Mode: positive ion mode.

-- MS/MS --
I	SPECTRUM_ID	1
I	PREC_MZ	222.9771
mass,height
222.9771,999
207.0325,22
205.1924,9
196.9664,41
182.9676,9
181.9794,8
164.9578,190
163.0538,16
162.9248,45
Reads as inorganic or metal-containing ion. Confidence 0.80. Observed at 5091 s.

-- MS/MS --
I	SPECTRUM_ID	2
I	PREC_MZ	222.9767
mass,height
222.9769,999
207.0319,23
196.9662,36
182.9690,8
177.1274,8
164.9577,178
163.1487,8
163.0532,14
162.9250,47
Reads as inorganic or metal-containing ion. Confidence 0.80. Observed at 5015 s.

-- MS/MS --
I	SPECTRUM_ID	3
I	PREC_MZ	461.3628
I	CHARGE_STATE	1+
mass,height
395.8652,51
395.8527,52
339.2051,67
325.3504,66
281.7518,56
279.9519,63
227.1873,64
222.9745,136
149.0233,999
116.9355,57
Ion formula probably C29H49O4+. Confidence 0.55. Observed at 4997 s.
Ranked candidates for C29H48O4 [M+H]+: 1-O-decyl 2-O-undecyl benzene-1,2-dicarboxylate, CCCCCCCCCCCOC(=O)c1ccccc1C(=O)OCCCCCCCCCC 17% | 1-O-decyl 2-O-(9-methyldecyl) benzene-1,2-dicarboxylate, CCCCCCCCCCOC(=O)c1ccccc1C(=O)OCCCCCCCCC(C)C 4% | 1-O-hexadecyl 2-O-(3-methylbutyl) benzene-1,2-dicarboxylate, CCCCCCCCCCCCCCCCOC(=O)c1ccccc1C(=O)OCCC(C)C 3% | none of these 76%
Peak assignments: 149.0233: C8H5O3+

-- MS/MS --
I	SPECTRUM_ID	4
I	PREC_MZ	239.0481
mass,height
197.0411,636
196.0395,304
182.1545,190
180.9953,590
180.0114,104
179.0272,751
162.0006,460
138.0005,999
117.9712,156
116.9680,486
Likely formula C10H10N2O3S ([M+H]+, ion C10H11N2O3S+). A better scan would help confirm this. Confidence 0.72. Observed at 5084 s.
Peak assignments: 138.0005: C6H4NOS+ | 179.0272: C8H7N2OS+ (C2H4O2 lost) | 180.0114: C8H6NO2S+ (C2H5NO lost) | 180.9953: C8H5O3S+ (C2H6N2 lost)

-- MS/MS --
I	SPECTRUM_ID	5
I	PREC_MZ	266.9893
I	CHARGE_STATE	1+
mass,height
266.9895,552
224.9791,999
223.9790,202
Reads as inorganic or metal-containing ion. Confidence 0.80. Observed at 5045 s.

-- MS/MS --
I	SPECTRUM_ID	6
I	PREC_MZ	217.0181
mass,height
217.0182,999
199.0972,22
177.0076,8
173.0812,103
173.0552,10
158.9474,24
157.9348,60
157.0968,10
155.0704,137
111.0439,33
Fragments with one fitting formula: 111.0439 C6H7O2+. Formula: undetermined. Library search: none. Observed at 5124 s.

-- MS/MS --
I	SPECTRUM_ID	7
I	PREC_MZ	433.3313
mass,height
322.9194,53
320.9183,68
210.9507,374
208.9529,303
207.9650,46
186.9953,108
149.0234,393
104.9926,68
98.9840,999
Ion formula probably C27H45O4+. A better scan would help confirm this. Some main peaks are unassigned, so the spectrum may be mixed. Observed at 4945 s.

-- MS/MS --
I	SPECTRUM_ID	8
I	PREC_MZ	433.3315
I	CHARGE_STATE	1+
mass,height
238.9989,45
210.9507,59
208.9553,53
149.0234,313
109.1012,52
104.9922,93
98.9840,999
Ion formula probably C27H45O4+. A better scan would help confirm this. Some main peaks are unassigned, so the spectrum may be mixed. Observed at 5127 s.

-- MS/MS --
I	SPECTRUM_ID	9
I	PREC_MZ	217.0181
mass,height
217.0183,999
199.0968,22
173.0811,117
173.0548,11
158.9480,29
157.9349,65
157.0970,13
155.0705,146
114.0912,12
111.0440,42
Fragments with one fitting formula: 111.0440 C6H7O2+. Formula: undetermined. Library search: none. Observed at 5063 s.

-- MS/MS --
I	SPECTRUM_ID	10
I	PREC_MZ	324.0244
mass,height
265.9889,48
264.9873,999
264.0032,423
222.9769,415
Losses from the precursor: C2H4O2 to 264.0032. Formula candidates: C8H16KNO8P+, score 0.37. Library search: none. Observed at 5040 s.

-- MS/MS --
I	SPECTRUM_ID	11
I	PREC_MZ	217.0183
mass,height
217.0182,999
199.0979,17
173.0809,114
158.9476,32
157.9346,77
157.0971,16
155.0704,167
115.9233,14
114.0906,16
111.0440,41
Fragments with one fitting formula: 111.0440 C6H7O2+. Formula: undetermined. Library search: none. Observed at 5002 s.

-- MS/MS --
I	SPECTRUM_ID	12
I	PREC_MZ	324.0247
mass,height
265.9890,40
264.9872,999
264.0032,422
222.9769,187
Losses from the precursor: C2H4O2 to 264.0032. Formula candidates: C8H16KNO8P+, score 0.34. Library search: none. Observed at 5100 s.

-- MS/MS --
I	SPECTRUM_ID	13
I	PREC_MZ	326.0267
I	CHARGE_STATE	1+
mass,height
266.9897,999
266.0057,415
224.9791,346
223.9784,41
Losses from the precursor: C2H4O2 to 266.0057. Formula candidates: C14H7F3NO5+, score 0.35. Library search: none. Observed at 5046 s.

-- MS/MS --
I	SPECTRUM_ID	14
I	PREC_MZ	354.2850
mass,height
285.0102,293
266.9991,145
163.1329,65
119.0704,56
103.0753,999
Ion formula probably C17H40NO6+. Likely class: Organooxygen compounds. Confidence 0.68. Observed at 5031 s.
Ranked candidates for C17H36O6 [M+NH4]+: CCCCOCCOCCOCOCCOCCOCCCC 47% | none of these 53%
Peak assignments: 103.0753: C5H11O2+ | 119.0704: C5H11O3+ | 163.1329: C8H19O3+

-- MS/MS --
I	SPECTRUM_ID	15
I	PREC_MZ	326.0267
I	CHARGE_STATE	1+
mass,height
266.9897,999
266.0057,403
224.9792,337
Losses from the precursor: C2H4O2 to 266.0057. Formula candidates: C14H7F3NO5+, score 0.35; C12H12N3O4S2+, score 0.31. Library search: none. Observed at 5108 s.

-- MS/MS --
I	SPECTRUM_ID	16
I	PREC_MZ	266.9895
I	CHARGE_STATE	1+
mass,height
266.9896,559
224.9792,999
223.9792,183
Reads as inorganic or metal-containing ion. Confidence 0.80. Observed at 4984 s.

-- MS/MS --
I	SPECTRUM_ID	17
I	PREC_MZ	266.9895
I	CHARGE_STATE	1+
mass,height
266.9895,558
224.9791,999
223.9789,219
Reads as inorganic or metal-containing ion. Confidence 0.80. Observed at 5106 s.

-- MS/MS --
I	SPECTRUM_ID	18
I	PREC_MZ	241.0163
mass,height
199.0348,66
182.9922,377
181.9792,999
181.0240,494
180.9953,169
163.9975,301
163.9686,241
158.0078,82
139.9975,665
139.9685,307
Probably not a sample metabolite as such: calcium adduct ion, CaC4H13N2O5S+. Confidence 0.69. Observed at 5093 s.

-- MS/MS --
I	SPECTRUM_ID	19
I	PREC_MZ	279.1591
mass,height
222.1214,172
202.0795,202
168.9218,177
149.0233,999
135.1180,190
Likely formula C16H22O4 ([M+H]+, ion C16H23O4+). Likely class: Benzene and substituted derivatives. Confidence 0.84. Observed at 5144 s.
Ranked candidates for C16H22O4 [M+H]+: Dibutyl phthalate, CCCCOC(=O)c1ccccc1C(=O)OCCCC 34% | Diisobutyl phthalate, CC(C)COC(=O)c1ccccc1C(=O)OCC(C)C 5% | Octyl hydrogen phthalate, CCCCCCCCOC(=O)c1ccccc1C(=O)O 4% | none of these 57%
Peak assignments: 149.0233: C8H5O3+

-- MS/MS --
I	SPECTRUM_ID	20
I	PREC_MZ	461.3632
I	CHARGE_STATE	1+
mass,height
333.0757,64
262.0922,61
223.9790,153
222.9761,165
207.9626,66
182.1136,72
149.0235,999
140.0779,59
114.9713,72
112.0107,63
Ion formula probably C29H49O4+. A better scan would help confirm this. Confidence 0.76. Observed at 4935 s.
Ranked candidates for C29H48O4 [M+H]+: 1-O-decyl 2-O-undecyl benzene-1,2-dicarboxylate, CCCCCCCCCCCOC(=O)c1ccccc1C(=O)OCCCCCCCCCC 12% | 1-O-decyl 2-O-(9-methyldecyl) benzene-1,2-dicarboxylate, CCCCCCCCCCOC(=O)c1ccccc1C(=O)OCCCCCCCCC(C)C 5% | 1-O-hexadecyl 2-O-(3-methylbutyl) benzene-1,2-dicarboxylate, CCCCCCCCCCCCCCCCOC(=O)c1ccccc1C(=O)OCCC(C)C 4% | 2-O-(8-methylnonyl) 1-O-undecyl benzene-1,2-dicarboxylate, CCCCCCCCCCCOC(=O)c1ccccc1C(=O)OCCCCCCCC(C)C 3% | 2-O-hexan-3-yl 1-O-pentadecyl benzene-1,2-dicarboxylate, CCCCCCCCCCCCCCCOC(=O)c1ccccc1C(=O)OC(CC)CCC 3% | none of these 73%
Peak assignments: 149.0235: C8H5O3+

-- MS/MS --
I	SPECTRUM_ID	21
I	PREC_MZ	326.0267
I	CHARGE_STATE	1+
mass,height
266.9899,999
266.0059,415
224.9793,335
Losses from the precursor: C2H4O2 to 266.0059. Formula candidates: C14H7F3NO5+, score 0.35; C12H12N3O4S2+, score 0.14. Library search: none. Observed at 4985 s.

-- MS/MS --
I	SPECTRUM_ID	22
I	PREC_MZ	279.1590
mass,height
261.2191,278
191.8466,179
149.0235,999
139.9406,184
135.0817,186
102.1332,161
Likely formula C16H22O4 ([M+H]+, ion C16H23O4+). Likely class: Benzene and substituted derivatives. Confidence 0.81. Observed at 5082 s.
Ranked candidates for C16H22O4 [M+H]+: Octyl hydrogen phthalate, CCCCCCCCOC(=O)c1ccccc1C(=O)O 18% | Diisobutyl phthalate, CC(C)COC(=O)c1ccccc1C(=O)OCC(C)C 5% | Dibutyl phthalate, CCCCOC(=O)c1ccccc1C(=O)OCCCC 5% | none of these 72%
Peak assignments: 149.0235: C8H5O3+

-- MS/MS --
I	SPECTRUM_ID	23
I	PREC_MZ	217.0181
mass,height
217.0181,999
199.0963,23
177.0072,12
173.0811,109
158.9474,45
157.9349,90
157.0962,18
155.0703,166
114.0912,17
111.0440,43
Fragments with one fitting formula: 111.0440 C6H7O2+. Formula: undetermined. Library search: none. Observed at 4941 s.

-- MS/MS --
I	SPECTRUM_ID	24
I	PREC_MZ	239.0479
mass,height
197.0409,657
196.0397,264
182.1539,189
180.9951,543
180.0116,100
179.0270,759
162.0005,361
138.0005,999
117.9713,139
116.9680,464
Reads as inorganic or metal-containing ion. A better scan would help confirm this. Confidence 0.78. Observed at 5023 s.

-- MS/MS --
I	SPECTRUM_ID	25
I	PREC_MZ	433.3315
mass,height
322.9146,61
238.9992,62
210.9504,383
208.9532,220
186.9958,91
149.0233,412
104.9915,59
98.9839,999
Composition C27H45O4+; not identified further. A better scan would help confirm this. Some main peaks are unassigned, so the spectrum may be mixed. Observed at 5006 s.

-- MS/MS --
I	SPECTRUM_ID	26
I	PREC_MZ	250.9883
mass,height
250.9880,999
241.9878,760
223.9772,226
Reads as inorganic or metal-containing ion. Confidence 0.80. Observed at 5099 s.

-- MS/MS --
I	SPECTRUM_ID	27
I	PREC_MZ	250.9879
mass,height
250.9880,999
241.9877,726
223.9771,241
Reads as inorganic or metal-containing ion. Confidence 0.80. Observed at 4978 s.

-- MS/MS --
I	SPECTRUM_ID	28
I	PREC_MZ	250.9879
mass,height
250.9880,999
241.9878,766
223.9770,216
Reads as inorganic or metal-containing ion. Confidence 0.80. Observed at 5037 s.

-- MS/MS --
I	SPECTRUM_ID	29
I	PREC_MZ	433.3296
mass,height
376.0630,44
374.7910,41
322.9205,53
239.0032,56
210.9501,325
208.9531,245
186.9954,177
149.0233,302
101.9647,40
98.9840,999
Ion formula probably C27H45O4+. A better scan would help confirm this. Some main peaks are unassigned, so the spectrum may be mixed. Observed at 5067 s.

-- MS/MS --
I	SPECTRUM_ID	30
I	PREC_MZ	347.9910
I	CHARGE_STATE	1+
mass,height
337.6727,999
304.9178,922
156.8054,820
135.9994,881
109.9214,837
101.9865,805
Reads as inorganic or metal-containing ion. Confidence 0.65. Observed at 4998 s.

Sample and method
Organism: Homo sapiens
Acquired on: LTQ Orbitrap Velos
Treatment: MERS-CoV expressing RFP infection
Method: lipidomics, positive mode
Material: Calu-3 2B4 cells
Time: 3 hours
Project: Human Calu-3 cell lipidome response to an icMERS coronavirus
